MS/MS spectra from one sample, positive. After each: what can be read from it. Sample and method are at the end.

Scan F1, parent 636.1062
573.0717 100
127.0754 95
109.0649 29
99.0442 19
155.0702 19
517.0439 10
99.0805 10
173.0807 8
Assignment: Low-mass fragments fit 155.0702 C8H11O3+, 127.0754 C7H11O2+, 109.0649 C7H9O+, 99.0805 C6H11O+, 99.0442 C5H7O2+. Tentative formulas, best first: C23H26NO20+, score 0.11. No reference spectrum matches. It comes off at 1025 s.

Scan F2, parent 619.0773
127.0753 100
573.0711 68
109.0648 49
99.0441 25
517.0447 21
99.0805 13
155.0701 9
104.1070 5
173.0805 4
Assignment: Precursor loses CH2O2 to 573.0711. Low-mass fragments fit 127.0753 C7H11O2+, 109.0648 C7H9O+, 99.0805 C6H11O+, 99.0441 C5H7O2+. Tentative formulas, best first: C23H28BrN2O13+, score 0.11. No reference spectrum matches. It comes off at 1034 s.

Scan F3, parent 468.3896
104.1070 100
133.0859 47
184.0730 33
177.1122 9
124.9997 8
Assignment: Low-mass fragments fit 133.0859 C6H13O3+, 104.1070 C5H14NO+. Often a marker: 133.0859 (polyethylene glycol unit), 104.1070 (choline); isomers are possible. No formula scored well. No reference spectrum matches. It comes off at 1045 s.

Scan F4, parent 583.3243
155.0103 100 C3H8O5P+
341.3046 58 C21H41O3+
167.1041 35
98.9842 13 H4O4P+
95.0860 8 C7H11+
106.8780 8
109.1014 7 C8H13+
117.0105 6
124.9759 6
566.5438 6
351.1404 6 C11H28O10P+
478.4153 6
123.1159 6 C9H15+
331.6851 5
343.0115 5
Assignment: Likely the lipid LPI 18:0 (C27H53O12P, [M+H-H2O]+). Confidence 0.71. It comes off at 1048 s.

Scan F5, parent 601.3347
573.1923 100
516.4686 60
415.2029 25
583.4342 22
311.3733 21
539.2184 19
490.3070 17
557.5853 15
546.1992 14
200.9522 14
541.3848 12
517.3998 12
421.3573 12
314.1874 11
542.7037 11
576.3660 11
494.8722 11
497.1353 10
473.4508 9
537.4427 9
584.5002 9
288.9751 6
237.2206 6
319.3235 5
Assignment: Composition C27H54O12P+; not identified further. Another ion of the same compound would help confirm this. It comes off at 1058 s.

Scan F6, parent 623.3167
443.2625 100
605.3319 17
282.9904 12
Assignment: Tentatively the lipid LPI 18:0 (C27H53O12P, [M+Na]+). A better scan would help confirm this. Confidence 0.69. It comes off at 1060 s.

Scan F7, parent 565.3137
341.3047 100 C21H41O3+
155.0103 81 C3H8O5P+
98.9841 11 H4O4P+
225.0155 11 C6H10O7P+
95.0856 9 C7H11+
109.1011 6 C8H13+
97.1012 5 C7H13+
109.0283 5 C6H5O2+
281.0412 5 C9H14O8P+
123.1169 4 C9H15+
Assignment: Tentative composition C27H50O10P+. Class: Glycerophospholipids. Confidence 0.89. It comes off at 1060 s.

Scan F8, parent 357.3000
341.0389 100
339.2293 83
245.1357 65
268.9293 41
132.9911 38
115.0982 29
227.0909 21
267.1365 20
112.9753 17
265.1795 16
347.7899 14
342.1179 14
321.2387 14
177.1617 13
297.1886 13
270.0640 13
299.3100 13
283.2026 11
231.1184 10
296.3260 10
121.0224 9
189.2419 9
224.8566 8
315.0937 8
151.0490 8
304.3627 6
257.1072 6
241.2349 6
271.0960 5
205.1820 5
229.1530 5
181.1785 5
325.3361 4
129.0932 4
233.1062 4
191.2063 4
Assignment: Composition C21H41O4+; not identified further. A better scan would help confirm this. Some main peaks are unassigned, so the spectrum may be mixed. It comes off at 1069 s.

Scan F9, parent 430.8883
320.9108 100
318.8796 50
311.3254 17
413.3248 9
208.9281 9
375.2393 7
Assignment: Reads as inorganic or metal-containing ion. A better scan would help confirm this. Confidence 0.78. It comes off at 1071 s.

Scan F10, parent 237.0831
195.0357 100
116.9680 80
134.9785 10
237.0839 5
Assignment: Reads as calcium adduct ion (CaC8H21O3S+). Confidence 0.93. It comes off at 1073 s.

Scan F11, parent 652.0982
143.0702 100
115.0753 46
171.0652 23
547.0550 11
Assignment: Low-mass fragments fit 143.0702 C7H11O3+, 115.0753 C6H11O2+. No formula scored well. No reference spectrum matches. It comes off at 1079 s.

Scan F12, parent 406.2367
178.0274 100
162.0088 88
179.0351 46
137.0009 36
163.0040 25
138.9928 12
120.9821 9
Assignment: Tentative formulas, best first: C18H36N3O5S+, score 0.35. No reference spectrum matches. It comes off at 1084 s.

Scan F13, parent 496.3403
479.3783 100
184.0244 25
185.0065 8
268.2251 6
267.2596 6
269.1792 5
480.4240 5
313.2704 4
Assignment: Composition C24H51NO7P+; not identified further. A better scan would help confirm this. Some main peaks are unassigned, so the spectrum may be mixed. It comes off at 1105 s.

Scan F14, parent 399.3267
399.3266 100 C27H43O2+ (precursor)
381.3148 42 C27H41O+ (loss of H2O)
199.0725 34
109.0648 19 C7H9O+
97.0649 17 C6H9O+
271.2053 15 C19H27O+
111.0440 9 C6H7O2+
299.1617 8
269.1895 8 C19H25O+
129.0546 6
257.1895 5 C18H25O+
143.0105 5
127.1119 5 C8H15O+
363.3035 5 C27H39+ (loss of 2 H2O)
101.0598 4 C5H9O2+
295.1478 4
217.1002 4
101.0961 4 C6H13O+
109.1012 4 C8H13+
253.1946 3 C19H25+
296.2947 3
98.9841 3
95.0857 3 C7H11+
299.2376 3 C21H31O+
135.1167 3 C10H15+
111.1171 3 C8H15+
105.0700 3 C8H9+
297.2192 2
229.1584 2 C16H21O+
203.1427 2 C14H19O+
267.1173 2
91.0542 2 C7H7+
199.1468 2
123.0803 2 C8H11O+
177.1276 2 C12H17O+
107.0855 2 C8H11+
Assignment: Likely formula C27H42O2 ([M+H]+, ion C27H43O2+). Class: Steroids and steroid derivatives. Confidence 0.84. It comes off at 1106 s.

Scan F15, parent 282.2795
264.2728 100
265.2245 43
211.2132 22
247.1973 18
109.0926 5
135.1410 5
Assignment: Tentative composition C18H36NO+. It comes off at 1109 s.

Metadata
Sample origin: Homo sapiens
Acquired on: LTQ Orbitrap Velos
Time: 24 h
Strain: Calu-3
Method: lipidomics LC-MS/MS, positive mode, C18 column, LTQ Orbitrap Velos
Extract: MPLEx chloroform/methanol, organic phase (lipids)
Treatment: mock infection
Material: cultured lung cells, lipid extract
Study: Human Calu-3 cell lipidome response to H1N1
